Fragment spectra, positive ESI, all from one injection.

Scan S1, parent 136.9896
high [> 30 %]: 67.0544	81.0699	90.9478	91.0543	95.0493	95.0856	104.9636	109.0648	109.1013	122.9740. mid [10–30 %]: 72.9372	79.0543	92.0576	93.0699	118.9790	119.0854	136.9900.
Reads as iron adduct ion (FeC2H9O3+). Observed at 11.8 min.

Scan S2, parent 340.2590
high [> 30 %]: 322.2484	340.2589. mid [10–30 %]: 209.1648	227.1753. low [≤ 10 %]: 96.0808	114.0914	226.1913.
[M+H]+ of C18H33N3O3, probably O=C1CCCCCNC(=O)CCCCCNC(=O)CCCCCN1. Likely class: Lactams. Observed at 11.8 min.
Chance of each structure for C18H33N3O3 [M+H]+: O=C1CCCCCNC(=O)CCCCCNC(=O)CCCCCN1 (0.75); something else (0.25)
Peak formulas, by exact mass: m/z 96.0808 C6H10N+; m/z 114.0914 C6H12NO+; m/z 209.1648 C12H21N2O+ (C6H13NO2 lost); m/z 227.1753 C12H23N2O2+ (C6H11NO lost); m/z 322.2484 C18H32N3O2+ (H2O lost); m/z 340.2589 C18H34N3O3+ (precursor)

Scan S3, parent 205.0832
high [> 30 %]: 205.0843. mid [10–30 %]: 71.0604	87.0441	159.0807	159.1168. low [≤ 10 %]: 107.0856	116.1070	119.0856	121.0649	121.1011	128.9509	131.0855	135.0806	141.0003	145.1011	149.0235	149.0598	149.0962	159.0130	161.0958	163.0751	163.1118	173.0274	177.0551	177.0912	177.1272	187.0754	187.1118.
Ion formula C10H14NaO3+; adduct and structure open. Another ion of the same compound would help confirm this. Observed at 11.9 min.

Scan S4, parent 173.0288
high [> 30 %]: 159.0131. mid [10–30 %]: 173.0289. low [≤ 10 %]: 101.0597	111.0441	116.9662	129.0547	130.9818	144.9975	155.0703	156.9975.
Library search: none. No formula scored well. Observed at 11.9 min.

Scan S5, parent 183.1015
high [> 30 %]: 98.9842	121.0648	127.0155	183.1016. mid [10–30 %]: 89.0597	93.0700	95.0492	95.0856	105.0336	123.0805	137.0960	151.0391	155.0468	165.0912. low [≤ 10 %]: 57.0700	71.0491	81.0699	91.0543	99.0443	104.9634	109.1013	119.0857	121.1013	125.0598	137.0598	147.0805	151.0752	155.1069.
C10H15O3+; most likely C10H14O3 as [M+H]+. No structure assigned. Observed at 11.9 min.
Chance of each structure for C10H14O3 [M+H]+: 2-(2-phenoxyethoxy)ethanol, OCCOCCOc1ccccc1 (0.22); something else (0.78)
Peak formulas, by exact mass: m/z 57.0700 C4H9+ (C6H6O3 lost); m/z 71.0491 C4H7O+ (C6H8O2 lost); m/z 81.0699 C6H9+ (C4H6O3 lost); m/z 89.0597 C4H9O2+ (C6H6O lost); m/z 93.0700 C7H9+ (C3H6O3 lost); m/z 95.0492 C6H7O+ (C4H8O2 lost); m/z 95.0856 C7H11+ (C3H4O3 lost); m/z 99.0443 C5H7O2+ (C5H8O lost); m/z 105.0336 C7H5O+ (C3H10O2 lost); m/z 109.1013 C8H13+ (C2H2O3 lost); m/z 119.0857 C9H11+ (CH2O2 + H2O lost); m/z 121.0648 C8H9O+ (C2H6O2 lost); m/z 123.0805 C8H11O+ (C2H4O2 lost); m/z 125.0598 C7H9O2+ (C3H6O lost); m/z 137.0598 C8H9O2+ (C2H6O lost); m/z 137.0960 C9H13O+ (CH2O2 lost); m/z 147.0805 C10H11O+ (2 H2O lost); m/z 151.0752 C9H11O2+ (CH4O lost); m/z 155.1069 C9H15O2+ (CO lost); m/z 165.0912 C10H13O2+ (H2O lost); m/z 183.1016 C10H15O3+ (precursor)

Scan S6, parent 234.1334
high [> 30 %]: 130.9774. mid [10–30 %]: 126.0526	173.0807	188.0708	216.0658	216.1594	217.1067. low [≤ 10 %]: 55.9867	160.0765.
Tentative composition C10H20NO5+. Another ion of the same compound would help confirm this. Observed at 11.9 min.

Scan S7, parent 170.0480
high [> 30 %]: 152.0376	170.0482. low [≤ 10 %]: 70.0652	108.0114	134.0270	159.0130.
Tentatively 2-(2-hydroxyethylamino)ethanesulfonic acid, O=S(=O)(O)CCNCCO (C4H11NO4S, [M+H]+). Likely class: Organic sulfonic acids and derivatives. Observed at 11.9 min.
Chance of each structure for C4H11NO4S [M+H]+: 2-(2-hydroxyethylamino)ethanesulfonic acid, O=S(=O)(O)CCNCCO (0.58); something else (0.42)
Peak formulas, by exact mass: m/z 70.0652 C4H8N+ (H4O4S lost); m/z 108.0114 C2H6NO2S+ (C2H6O2 lost); m/z 134.0270 C4H8NO2S+ (2 H2O lost); m/z 152.0376 C4H10NO3S+ (H2O lost); m/z 170.0482 C4H12NO4S+ (precursor)

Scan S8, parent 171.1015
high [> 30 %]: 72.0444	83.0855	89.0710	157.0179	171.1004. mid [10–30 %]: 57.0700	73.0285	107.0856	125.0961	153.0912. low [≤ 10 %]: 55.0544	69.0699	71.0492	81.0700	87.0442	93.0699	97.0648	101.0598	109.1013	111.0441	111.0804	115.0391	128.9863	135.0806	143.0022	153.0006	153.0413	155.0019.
Ion formula C9H15O3+; adduct and structure open. A better scan would help confirm this. Observed at 11.9 min.

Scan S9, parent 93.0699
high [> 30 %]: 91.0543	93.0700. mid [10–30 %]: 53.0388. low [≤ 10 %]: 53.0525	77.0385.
Ion formula C7H9+; adduct and structure open. Observed at 11.9 min.

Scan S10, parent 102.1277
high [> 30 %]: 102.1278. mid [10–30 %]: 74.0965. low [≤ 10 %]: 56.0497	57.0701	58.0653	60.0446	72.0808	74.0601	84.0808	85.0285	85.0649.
Tentatively Triethylamine, CCN(CC)CC (C6H15N, [M+H]+). Likely class: Organonitrogen compounds. Observed at 11.9 min.
Chance of each structure for C6H15N [M+H]+: Triethylamine, CCN(CC)CC (0.56); something else (0.44)
Peak formulas, by exact mass: m/z 57.0701 C4H9+ (C2H7N lost); m/z 58.0653 C3H8N+ (C3H8 lost); m/z 72.0808 C4H10N+ (C2H6 lost); m/z 74.0965 C4H12N+ (C2H4 lost); m/z 102.1278 C6H16N+ (precursor)

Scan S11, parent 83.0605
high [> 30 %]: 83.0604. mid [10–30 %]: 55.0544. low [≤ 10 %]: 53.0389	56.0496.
C4H7N2+; most likely C4H6N2 as [M+H]+. No structure assigned. Observed at 12.0 min.

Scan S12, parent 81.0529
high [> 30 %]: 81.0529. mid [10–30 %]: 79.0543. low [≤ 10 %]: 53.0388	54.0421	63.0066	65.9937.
Tentative composition C5H6N+. The selected precursor is its M+1 isotope peak. Observed at 12.0 min.

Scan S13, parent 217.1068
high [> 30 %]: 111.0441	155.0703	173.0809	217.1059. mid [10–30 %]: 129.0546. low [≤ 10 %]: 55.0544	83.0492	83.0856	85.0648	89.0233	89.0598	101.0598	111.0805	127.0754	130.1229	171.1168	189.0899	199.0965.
[M+H]+ of C10H16O5; a weak lead is Lactone G (AA-DEG), O=C1CCCCC(=O)OCCOCCO1 or something close to it. Observed at 12.0 min.
Chance of each structure for C10H16O5 [M+H]+: Lactone G (AA-DEG), O=C1CCCCC(=O)OCCOCCO1 (0.47); something else (0.53)
Peak formulas, by exact mass: m/z 83.0492 C5H7O+ (C5H10O4 lost); m/z 83.0856 C6H11+ (C4H6O5 lost); m/z 85.0648 C5H9O+ (C5H8O4 lost); m/z 89.0598 C4H9O2+ (C6H8O3 lost); m/z 101.0598 C5H9O2+ (C5H8O3 lost); m/z 111.0441 C6H7O2+ (C4H10O3 lost); m/z 129.0546 C6H9O3+ (C4H8O2 lost); m/z 155.0703 C8H11O3+ (C2H6O2 lost); m/z 173.0809 C8H13O4+ (C2H4O lost); m/z 199.0965 C10H15O4+ (H2O lost); m/z 217.1059 C10H17O5+ (precursor)

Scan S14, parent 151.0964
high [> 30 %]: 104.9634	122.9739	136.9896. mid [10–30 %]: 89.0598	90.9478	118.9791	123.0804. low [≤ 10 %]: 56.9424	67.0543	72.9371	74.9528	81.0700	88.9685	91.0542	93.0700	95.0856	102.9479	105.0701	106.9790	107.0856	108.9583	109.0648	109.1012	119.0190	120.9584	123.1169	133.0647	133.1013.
C6H15O4+; most likely C6H14O4 as [M+H]+. No structure assigned. Some main peaks are unassigned, so the spectrum may be mixed. Observed at 12.0 min.

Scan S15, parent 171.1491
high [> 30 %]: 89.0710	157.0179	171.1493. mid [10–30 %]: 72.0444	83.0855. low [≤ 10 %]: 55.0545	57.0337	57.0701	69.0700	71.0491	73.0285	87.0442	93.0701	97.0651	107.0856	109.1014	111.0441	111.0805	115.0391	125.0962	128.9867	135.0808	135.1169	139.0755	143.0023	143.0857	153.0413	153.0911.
[M+H]+ of C9H18N2O; a weak lead is 3-Cyclohexyl-1,1-dimethylurea, CN(C)C(=O)NC1CCCCC1 or something close to it. Observed at 12.0 min.
Chance of each structure for C9H18N2O [M+H]+: 3-Cyclohexyl-1,1-dimethylurea, CN(C)C(=O)NC1CCCCC1 (0.29); something else (0.71)
Peak formulas, by exact mass: m/z 55.0545 C4H7+ (C5H12N2O lost); m/z 57.0701 C4H9+ (C5H10N2O lost); m/z 69.0700 C5H9+ (C4H10N2O lost); m/z 72.0444 C3H6NO+ (C6H13N lost); m/z 83.0855 C6H11+ (C3H8N2O lost); m/z 89.0710 C3H9N2O+ (C6H10 lost); m/z 93.0701 C7H9+ (C2H10N2O lost); m/z 107.0856 C8H11+ (CH8N2O lost); m/z 111.0805 C7H11O+ (C2H8N2 lost); m/z 125.0962 C8H13O+ (CH6N2 lost); m/z 171.1493 C9H19N2O+ (precursor)

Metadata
Acquired on: Q Exactive HF
Sample: method: LC-HRMS Q Exactive HF, positive mode; extract: solid-phase extraction (HLB disk), acetonitrile/water 10:90; setting: river, Luxembourg monitoring; material: river surface water
Title: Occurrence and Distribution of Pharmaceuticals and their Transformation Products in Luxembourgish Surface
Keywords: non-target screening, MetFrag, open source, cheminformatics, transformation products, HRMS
